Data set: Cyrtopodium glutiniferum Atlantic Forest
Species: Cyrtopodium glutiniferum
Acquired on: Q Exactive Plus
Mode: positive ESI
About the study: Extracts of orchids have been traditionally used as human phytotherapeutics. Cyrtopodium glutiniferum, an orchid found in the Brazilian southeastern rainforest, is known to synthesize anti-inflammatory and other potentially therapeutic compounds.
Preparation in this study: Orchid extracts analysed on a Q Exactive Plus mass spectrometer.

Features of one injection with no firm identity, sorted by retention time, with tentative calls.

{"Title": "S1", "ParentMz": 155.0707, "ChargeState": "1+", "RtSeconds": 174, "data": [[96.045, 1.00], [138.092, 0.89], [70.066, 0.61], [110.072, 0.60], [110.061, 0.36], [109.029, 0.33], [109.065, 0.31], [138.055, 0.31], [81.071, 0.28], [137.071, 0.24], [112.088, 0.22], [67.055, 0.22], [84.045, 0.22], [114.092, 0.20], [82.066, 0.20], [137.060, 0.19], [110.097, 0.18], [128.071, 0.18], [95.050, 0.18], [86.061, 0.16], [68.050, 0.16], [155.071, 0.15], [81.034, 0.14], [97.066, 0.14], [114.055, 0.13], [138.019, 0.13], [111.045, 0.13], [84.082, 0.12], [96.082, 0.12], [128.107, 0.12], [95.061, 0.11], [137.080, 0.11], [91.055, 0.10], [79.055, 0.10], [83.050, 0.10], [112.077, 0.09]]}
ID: Mass differences fit H2O to 137.060, CH2O2 to 109.065, C2H6O to 109.029, C2H2O3 to 81.071. Fragments with one fitting formula: 114.055 C5H8NO2+, 111.045 C6H7O2+, 110.072 C5H8N3+, 110.061 C6H8NO+, 109.065 C7H9O+, 109.029 C6H5O2+, 97.066 C6H9O+, 96.045 C5H6NO+, 95.061 C5H7N2+, 95.050 C6H7O+, 91.055 C7H7+, 86.061 C4H8NO+, 84.045 C4H6NO+, 83.050 C5H7O+, 82.066 C5H8N+, 81.071 C6H9+, 81.034 C5H5O+, 79.055 C6H7+. Possible markers: 110.072 (histidine immonium), 84.045 (glutamate or glutamine fragment).

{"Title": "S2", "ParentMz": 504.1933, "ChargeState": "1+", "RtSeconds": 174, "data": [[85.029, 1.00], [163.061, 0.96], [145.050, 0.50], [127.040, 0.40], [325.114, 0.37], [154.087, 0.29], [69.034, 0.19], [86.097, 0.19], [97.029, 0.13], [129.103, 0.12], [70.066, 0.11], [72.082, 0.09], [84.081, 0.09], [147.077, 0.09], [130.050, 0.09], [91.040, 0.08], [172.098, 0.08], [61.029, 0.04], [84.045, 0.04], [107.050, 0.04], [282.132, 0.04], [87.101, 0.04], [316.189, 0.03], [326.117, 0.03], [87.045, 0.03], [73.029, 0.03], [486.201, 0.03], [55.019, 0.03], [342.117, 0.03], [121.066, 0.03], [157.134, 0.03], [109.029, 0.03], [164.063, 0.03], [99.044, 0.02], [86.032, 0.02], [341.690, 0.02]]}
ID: Ion formula probably C18H34NO15+.
Peaks: 61.029 = C2H5O2+ | 69.034 = C4H5O+ | 85.029 = C4H5O2+ | 91.040 = C3H7O3+ | 97.029 = C5H5O2+ | 127.040 = C6H7O3+ | 145.050 = C6H9O4+ | 154.087 = C8H12NO2+ | 163.061 = C6H11O5+ | 172.098 = C8H14NO3+ | 325.114 = C12H21O10+

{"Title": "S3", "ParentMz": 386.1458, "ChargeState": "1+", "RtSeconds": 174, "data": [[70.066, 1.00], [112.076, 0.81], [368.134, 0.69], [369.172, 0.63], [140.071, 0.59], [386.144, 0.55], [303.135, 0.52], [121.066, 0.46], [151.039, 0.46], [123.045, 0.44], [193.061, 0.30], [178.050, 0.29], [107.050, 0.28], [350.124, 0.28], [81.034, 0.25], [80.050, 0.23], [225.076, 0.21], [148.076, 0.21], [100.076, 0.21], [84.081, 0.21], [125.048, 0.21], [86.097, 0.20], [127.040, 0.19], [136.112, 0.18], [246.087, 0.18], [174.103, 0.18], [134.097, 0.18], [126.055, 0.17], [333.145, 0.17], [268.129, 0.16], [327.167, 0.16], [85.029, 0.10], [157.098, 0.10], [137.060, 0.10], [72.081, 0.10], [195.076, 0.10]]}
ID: Fragments with one fitting formula: 157.098 C7H13N2O2+, 151.039 C8H7O3+, 134.097 C9H12N+, 127.040 C6H7O3+, 123.045 C7H7O2+, 121.066 C8H9O+, 112.076 C6H10NO+, 107.050 C7H7O+, 100.076 C5H10NO+, 86.097 C5H12N+, 85.029 C4H5O2+, 84.081 C5H10N+, 81.034 C5H5O+, 80.050 C5H6N+, 72.081 C4H10N+, 70.066 C4H8N+. Possible markers: 86.097 (leucine or isoleucine immonium), 84.081 (lysine or pipecolate immonium), 70.066 (proline immonium).

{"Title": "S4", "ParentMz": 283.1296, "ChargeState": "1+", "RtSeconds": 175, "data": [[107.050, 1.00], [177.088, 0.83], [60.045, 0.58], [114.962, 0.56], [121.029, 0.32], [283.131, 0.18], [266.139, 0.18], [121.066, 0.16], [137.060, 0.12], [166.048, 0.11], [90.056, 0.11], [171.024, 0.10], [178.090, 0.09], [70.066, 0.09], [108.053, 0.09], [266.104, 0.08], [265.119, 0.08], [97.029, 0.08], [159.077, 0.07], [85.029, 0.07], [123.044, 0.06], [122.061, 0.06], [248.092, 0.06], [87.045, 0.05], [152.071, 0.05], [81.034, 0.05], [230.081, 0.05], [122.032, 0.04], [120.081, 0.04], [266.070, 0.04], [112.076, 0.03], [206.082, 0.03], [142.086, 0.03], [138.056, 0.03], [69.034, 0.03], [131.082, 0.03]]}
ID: C13H19N2O5+; most likely C13H18N2O5 as [M+H]+. No structure assigned. Likely class: Carboxylic acids and derivatives.
Peaks: 60.045 = C2H6NO+ | 70.066 = C4H8N+ | 81.034 = C5H5O+ | 85.029 = C4H5O2+ | 87.045 = C4H7O2+ | 90.056 = C3H8NO2+ | 97.029 = C5H5O2+ | 107.050 = C7H7O+ | 121.029 = C7H5O2+ | 121.066 = C8H9O+ | 122.061 = C7H8NO+ | 123.044 = C7H7O2+ | 137.060 = C8H9O2+ | 152.071 = C8H10NO2+ | 159.077 = C6H11N2O3+ | 177.088 = C6H13N2O4+ | 265.119 = C13H17N2O4+ | 266.104 = C13H16NO5+ | 283.131 = C13H19N2O5+ precursor

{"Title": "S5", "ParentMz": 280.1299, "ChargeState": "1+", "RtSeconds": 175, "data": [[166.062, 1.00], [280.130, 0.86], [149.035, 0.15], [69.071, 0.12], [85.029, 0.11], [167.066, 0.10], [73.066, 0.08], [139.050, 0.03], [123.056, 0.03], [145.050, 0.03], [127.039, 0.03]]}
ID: C13H18N3O4+; most likely C13H18N3O4 as [M]+. No structure assigned.
Peaks: 69.071 = C5H9+ | 73.066 = C4H9O+ | 85.029 = C4H5O2+ | 149.035 = C7H5N2O2+ | 166.062 = C7H8N3O2+ | 280.130 = C13H18N3O4+ precursor
Candidates for C13H18N3O4 [M]+, with the chance of each: NC(=O)c1cc(C(N)=O)c[n+](CCCCCC(=O)O)c1 (in silico) 15% | something else 85%

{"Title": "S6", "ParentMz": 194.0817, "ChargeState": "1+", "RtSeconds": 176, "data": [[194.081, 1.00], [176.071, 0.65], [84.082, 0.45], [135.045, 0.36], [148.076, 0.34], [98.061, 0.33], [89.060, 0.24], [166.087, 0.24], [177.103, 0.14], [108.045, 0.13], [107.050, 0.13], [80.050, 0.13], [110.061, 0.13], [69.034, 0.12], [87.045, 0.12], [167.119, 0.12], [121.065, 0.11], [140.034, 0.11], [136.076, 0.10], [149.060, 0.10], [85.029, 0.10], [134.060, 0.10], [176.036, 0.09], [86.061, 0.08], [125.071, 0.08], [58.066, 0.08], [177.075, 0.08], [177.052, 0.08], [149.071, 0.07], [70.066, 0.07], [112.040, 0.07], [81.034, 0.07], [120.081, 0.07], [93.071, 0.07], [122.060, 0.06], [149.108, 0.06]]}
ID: C10H12NO3+; most likely C10H11NO3 as [M+H]+. No structure assigned.
Peaks: 58.066 = C3H8N+ | 69.034 = C4H5O+ | 70.066 = C4H8N+ | 80.050 = C5H6N+ | 81.034 = C5H5O+ | 85.029 = C4H5O2+ | 86.061 = C4H8NO+ | 87.045 = C4H7O2+ | 89.060 = C4H9O2+ | 93.071 = C7H9+ | 98.061 = C5H8NO+ | 107.050 = C7H7O+ | 108.045 = C6H6NO+ | 110.061 = C6H8NO+ | 112.040 = C5H6NO2+ | 120.081 = C8H10N+ | 121.065 = C8H9O+ | 122.060 = C7H8NO+ | 134.060 = C8H8NO+ | 135.045 = C8H7O2+ | 136.076 = C8H10NO+ | 140.034 = C6H6NO3+ | 148.076 = C9H10NO+ | 149.060 = C9H9O2+ | 166.087 = C9H12NO2+ | 176.071 = C10H10NO2+ | 194.081 = C10H12NO3+ precursor

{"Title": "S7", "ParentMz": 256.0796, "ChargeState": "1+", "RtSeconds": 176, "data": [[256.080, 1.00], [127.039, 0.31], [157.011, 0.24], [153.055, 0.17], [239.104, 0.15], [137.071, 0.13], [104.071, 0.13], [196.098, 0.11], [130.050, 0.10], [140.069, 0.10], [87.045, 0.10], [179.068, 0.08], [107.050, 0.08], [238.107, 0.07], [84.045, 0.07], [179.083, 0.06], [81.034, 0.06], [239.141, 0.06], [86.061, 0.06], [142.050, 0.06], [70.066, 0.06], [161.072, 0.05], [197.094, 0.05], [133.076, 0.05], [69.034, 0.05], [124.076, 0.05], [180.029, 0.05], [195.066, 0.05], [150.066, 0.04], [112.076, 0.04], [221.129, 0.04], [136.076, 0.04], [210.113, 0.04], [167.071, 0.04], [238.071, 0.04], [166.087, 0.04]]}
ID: [M+Na]+ of C9H15NO6; a weak lead is CC(C)C(NC(=O)CC(O)C(=O)O)C(=O)O or something close to it. Likely class: Carboxylic acids and derivatives. Another ion of the same compound would help confirm this.
Peaks: 69.034 = C4H5O+ | 70.066 = C4H8N+ | 81.034 = C5H5O+ | 84.045 = C4H6NO+ | 86.061 = C4H8NO+ | 87.045 = C4H7O2+ | 104.071 = C4H10NO2+ | 107.050 = C7H7O+ | 112.076 = C6H10NO+ | 124.076 = C7H10NO+ | 127.039 = C6H7O3+ | 130.050 = C5H8NO3+ | 136.076 = C8H10NO+ | 140.069 = C5H11NNaO2+ | 142.050 = C6H8NO3+ | 153.055 = C8H9O3+ | 157.011 = C4H6NaO5+ | 167.071 = C9H11O3+ | 179.068 = C8H12NaO3+ | 238.071 = C9H13NNaO5+ | 256.080 = C9H15NNaO6+ precursor

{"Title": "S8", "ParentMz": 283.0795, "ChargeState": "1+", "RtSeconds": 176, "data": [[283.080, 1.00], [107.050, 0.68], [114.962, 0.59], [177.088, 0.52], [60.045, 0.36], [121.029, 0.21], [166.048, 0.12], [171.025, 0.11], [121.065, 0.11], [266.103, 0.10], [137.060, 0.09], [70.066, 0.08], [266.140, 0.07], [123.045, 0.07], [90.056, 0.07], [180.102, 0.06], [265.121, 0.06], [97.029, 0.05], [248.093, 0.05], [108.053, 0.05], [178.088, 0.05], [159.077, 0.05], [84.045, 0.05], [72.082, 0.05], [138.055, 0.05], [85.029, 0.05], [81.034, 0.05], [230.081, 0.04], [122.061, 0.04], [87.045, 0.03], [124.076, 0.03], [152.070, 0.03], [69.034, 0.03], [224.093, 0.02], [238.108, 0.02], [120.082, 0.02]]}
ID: Fragments with one fitting formula: 159.077 C6H11N2O3+, 123.045 C7H7O2+, 122.061 C7H8NO+, 121.065 C8H9O+, 121.029 C7H5O2+, 107.050 C7H7O+, 97.029 C5H5O2+, 90.056 C3H8NO2+, 85.029 C4H5O2+, 84.045 C4H6NO+, 81.034 C5H5O+, 72.082 C4H10N+.

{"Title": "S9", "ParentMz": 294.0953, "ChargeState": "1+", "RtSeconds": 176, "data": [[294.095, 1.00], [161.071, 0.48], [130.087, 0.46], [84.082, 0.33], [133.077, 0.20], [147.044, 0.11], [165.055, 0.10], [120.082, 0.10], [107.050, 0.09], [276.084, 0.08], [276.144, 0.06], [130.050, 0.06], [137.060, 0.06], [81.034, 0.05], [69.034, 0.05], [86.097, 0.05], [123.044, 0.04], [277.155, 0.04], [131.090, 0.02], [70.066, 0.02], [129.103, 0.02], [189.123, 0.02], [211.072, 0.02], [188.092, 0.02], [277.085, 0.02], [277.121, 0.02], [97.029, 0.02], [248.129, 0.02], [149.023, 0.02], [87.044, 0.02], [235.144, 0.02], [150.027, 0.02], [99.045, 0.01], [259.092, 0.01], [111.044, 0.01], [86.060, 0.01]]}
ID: Ion formula probably C12H17NNaO6+. Another ion of the same compound would help confirm this.
Peaks: 69.034 = C4H5O+ | 70.066 = C4H8N+ | 81.034 = C5H5O+ | 84.082 = C5H10N+ | 86.097 = C5H12N+ | 107.050 = C7H7O+ | 120.082 = C8H10N+ | 123.044 = C7H7O2+ | 130.050 = C5H8NO3+ | 130.087 = C6H12NO2+ | 137.060 = C8H9O2+ | 147.044 = C9H7O2+ | 165.055 = C9H9O3+ | 294.095 = C12H17NNaO6+ precursor

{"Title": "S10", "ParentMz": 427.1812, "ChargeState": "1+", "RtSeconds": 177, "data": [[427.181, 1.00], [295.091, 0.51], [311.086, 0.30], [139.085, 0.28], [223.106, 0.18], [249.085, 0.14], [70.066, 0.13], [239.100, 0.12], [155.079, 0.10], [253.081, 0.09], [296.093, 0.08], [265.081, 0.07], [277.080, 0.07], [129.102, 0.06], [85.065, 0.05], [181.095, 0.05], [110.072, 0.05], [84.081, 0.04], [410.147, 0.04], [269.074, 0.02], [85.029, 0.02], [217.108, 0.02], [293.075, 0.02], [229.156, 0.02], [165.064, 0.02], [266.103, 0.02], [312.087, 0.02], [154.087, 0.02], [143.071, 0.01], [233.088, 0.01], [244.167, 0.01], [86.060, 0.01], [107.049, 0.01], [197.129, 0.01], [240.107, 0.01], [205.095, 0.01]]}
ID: [M+Na]+ of C16H28N4O8; a weak lead is CC(=O)NCCCNC(=O)CC(O)(CC(=O)NCCCN(O)C(C)=O)C(=O)O or something close to it.
Peaks: 70.066 = C4H8N+ | 84.081 = C5H10N+ | 85.029 = C4H5O2+ | 85.065 = C5H9O+ | 110.072 = C5H8N3+ | 129.102 = C6H13N2O+ | 139.085 = C5H12N2NaO+ | 155.079 = C5H12N2NaO2+ | 181.095 = C7H14N2NaO2+ | 239.100 = C6H15N4O6+ | 249.085 = C10H14N2NaO4+ | 253.081 = C9H14N2NaO5+ | 265.081 = C10H14N2NaO5+ | 269.074 = C6H13N4O8+ | 311.086 = C11H16N2NaO7+ | 427.181 = C16H28N4NaO8+ precursor
Candidates for C16H28N4O8 [M+Na]+, with the chance of each: CC(=O)NCCCNC(=O)CC(O)(CC(=O)NCCCN(O)C(C)=O)C(=O)O 27% | something else 73%

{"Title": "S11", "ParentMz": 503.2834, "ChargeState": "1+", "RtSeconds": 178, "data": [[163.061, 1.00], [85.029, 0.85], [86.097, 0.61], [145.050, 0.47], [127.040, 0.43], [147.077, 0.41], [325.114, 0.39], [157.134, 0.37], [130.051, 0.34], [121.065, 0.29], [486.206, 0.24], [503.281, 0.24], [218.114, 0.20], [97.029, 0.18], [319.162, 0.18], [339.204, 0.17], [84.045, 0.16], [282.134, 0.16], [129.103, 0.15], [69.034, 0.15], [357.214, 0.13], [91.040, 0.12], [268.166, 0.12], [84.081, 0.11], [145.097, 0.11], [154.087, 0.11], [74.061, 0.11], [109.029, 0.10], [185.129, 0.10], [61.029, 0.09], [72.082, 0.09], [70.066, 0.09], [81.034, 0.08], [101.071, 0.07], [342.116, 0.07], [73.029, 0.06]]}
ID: Fragments with one fitting formula: 157.134 C8H17N2O+, 147.077 C5H11N2O3+, 145.050 C6H9O4+, 130.051 C5H8NO3+, 129.103 C6H13N2O+, 127.040 C6H7O3+, 121.065 C8H9O+, 109.029 C6H5O2+, 101.071 C4H9N2O+, 97.029 C5H5O2+, 91.040 C3H7O3+, 86.097 C5H12N+, 85.029 C4H5O2+, 84.081 C5H10N+, 84.045 C4H6NO+, 81.034 C5H5O+, 74.061 C3H8NO+, 72.082 C4H10N+, 70.066 C4H8N+, 69.034 C4H5O+. Possible markers: 86.097 (leucine or isoleucine immonium), 84.045 (glutamate or glutamine fragment).

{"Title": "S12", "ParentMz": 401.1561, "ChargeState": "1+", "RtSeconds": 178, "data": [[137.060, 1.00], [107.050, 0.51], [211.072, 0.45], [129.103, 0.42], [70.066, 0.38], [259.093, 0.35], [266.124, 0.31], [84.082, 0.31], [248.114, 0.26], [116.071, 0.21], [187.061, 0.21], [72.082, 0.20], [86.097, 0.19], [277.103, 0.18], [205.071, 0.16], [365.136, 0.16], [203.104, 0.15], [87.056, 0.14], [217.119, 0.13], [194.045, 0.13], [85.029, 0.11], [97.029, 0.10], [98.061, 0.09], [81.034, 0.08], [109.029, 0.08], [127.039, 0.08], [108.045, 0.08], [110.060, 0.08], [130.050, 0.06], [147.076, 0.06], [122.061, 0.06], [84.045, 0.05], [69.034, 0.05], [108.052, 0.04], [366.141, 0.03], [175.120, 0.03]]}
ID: Mass differences fit 2 H2O to 365.136. Fragments with one fitting formula: 130.050 C5H8NO3+, 129.103 C6H13N2O+, 127.039 C6H7O3+, 122.061 C7H8NO+, 116.071 C5H10NO2+, 110.060 C6H8NO+, 109.029 C6H5O2+, 108.045 C6H6NO+, 107.050 C7H7O+, 98.061 C5H8NO+, 97.029 C5H5O2+, 87.056 C3H7N2O+, 86.097 C5H12N+, 85.029 C4H5O2+, 84.082 C5H10N+, 84.045 C4H6NO+, 81.034 C5H5O+, 72.082 C4H10N+, 70.066 C4H8N+. Possible markers: 86.097 (leucine or isoleucine immonium), 84.082 (lysine or pipecolate immonium), 70.066 (proline immonium).

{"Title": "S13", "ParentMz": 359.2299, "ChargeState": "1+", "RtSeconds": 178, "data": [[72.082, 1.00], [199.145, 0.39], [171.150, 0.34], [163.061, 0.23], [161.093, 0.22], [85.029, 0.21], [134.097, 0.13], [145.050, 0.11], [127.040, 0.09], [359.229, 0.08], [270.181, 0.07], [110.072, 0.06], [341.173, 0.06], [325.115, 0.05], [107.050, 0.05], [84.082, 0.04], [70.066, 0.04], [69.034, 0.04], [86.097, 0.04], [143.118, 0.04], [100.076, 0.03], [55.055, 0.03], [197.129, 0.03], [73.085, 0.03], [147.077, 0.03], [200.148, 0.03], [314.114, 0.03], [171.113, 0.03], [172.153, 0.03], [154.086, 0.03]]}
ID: [M+H]+ of C16H30N4O5; a weak lead is CC(NC(=O)C(C)NC(=O)C(NC(=O)C(N)C(C)C)C(C)C)C(=O)O or something close to it. Likely class: Polypeptides.
Peaks: 70.066 = C4H8N+ | 72.082 = C4H10N+ | 84.082 = C5H10N+ | 85.029 = C4H5O2+ | 107.050 = C7H7O+ | 110.072 = C5H8N3+ | 127.040 = C6H7O3+ | 134.097 = C9H12N+ | 145.050 = C6H9O4+ | 161.093 = C6H13N2O3+ | 163.061 = C6H11O5+ | 171.150 = C9H19N2O+ | 199.145 = C10H19N2O2+ | 359.229 = C16H31N4O5+ precursor
Candidates for C16H30N4O5 [M+H]+, with the chance of each: CC(NC(=O)C(C)NC(=O)C(NC(=O)C(N)C(C)C)C(C)C)C(=O)O 63% | something else 37%

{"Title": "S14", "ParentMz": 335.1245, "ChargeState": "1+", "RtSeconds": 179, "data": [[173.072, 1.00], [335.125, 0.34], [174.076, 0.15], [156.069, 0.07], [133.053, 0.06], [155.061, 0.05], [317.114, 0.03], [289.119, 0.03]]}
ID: [M+H]+ of C16H18N2O6; a weak lead is OCC1OC(ON=Cc2ccnc3ccccc23)C(O)C(O)C1O or something close to it.
Peaks: 155.061 = C10H7N2+ | 173.072 = C10H9N2O+ | 335.125 = C16H19N2O6+ precursor
Candidates for C16H18N2O6 [M+H]+, with the chance of each: OCC1OC(ON=Cc2ccnc3ccccc23)C(O)C(O)C1O 28% | OCC1OC(ON=Cc2ccc3ccccc3n2)C(O)C(O)C1O 5% | something else 67%

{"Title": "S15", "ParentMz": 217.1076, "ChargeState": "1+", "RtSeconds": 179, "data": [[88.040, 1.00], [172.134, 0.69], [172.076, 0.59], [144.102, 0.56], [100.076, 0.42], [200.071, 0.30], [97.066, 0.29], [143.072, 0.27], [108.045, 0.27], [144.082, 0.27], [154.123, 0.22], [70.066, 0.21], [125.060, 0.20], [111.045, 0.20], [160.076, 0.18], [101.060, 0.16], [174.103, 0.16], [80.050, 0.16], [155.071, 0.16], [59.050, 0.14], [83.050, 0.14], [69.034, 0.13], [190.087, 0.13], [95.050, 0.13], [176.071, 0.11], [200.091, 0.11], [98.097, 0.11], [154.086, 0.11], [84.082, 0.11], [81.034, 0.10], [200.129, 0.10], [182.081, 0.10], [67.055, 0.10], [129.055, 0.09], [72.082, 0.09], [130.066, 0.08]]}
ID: Mass differences fit HNCO to 174.103. Fragments with one fitting formula: 174.103 C10H12N3+, 160.076 C10H10NO+, 155.071 C8H11O3+, 154.123 C9H16NO+, 144.102 C7H14NO2+, 144.082 C10H10N+, 130.066 C9H8N+, 129.055 C6H9O3+, 125.060 C7H9O2+, 111.045 C6H7O2+, 108.045 C6H6NO+, 101.060 C5H9O2+, 100.076 C5H10NO+, 98.097 C6H12N+, 97.066 C6H9O+, 95.050 C6H7O+, 84.082 C5H10N+, 83.050 C5H7O+, 81.034 C5H5O+, 80.050 C5H6N+, 70.066 C4H8N+. Possible markers: 70.066 (proline immonium).

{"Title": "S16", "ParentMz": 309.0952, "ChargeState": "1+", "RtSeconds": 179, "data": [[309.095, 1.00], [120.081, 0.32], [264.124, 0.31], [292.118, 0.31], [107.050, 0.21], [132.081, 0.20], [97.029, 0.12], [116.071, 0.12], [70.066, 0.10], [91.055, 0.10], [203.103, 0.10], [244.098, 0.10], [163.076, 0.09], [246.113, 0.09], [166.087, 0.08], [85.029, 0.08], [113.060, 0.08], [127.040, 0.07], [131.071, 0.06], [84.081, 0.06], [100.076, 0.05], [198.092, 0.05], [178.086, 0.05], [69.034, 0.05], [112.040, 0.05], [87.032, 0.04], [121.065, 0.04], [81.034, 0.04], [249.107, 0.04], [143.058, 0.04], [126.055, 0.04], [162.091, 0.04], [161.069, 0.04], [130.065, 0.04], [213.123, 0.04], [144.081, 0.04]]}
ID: Fragments with one fitting formula: 144.081 C10H10N+, 132.081 C9H10N+, 131.071 C6H11O3+, 127.040 C6H7O3+, 120.081 C8H10N+, 116.071 C5H10NO2+, 113.060 C6H9O2+, 112.040 C5H6NO2+, 107.050 C7H7O+, 100.076 C5H10NO+, 97.029 C5H5O2+, 91.055 C7H7+, 85.029 C4H5O2+, 84.081 C5H10N+, 81.034 C5H5O+, 69.034 C4H5O+. Possible markers: 120.081 (phenylalanine immonium), 91.055 (benzyl or tropylium), 84.081 (lysine or pipecolate immonium).
